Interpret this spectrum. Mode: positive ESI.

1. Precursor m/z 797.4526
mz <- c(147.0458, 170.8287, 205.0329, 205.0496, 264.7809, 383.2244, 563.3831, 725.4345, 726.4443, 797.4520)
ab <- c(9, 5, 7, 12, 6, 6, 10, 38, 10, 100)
Ion formula probably C38H62N8NaO9+. Elutes at 3.9 min.
Peaks: 726.4443 C37H61N5NaO8+ loss of CHN3O | 797.4520 precursor

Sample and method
Organism or sample type: Zea mays
Instrument: Q-Exactive
Health: healthy
Method: Q-Exactive LC-MS/MS
Study: 3D-Maize I
Keywords: Maize, Metabolomics, LC-MS/MS
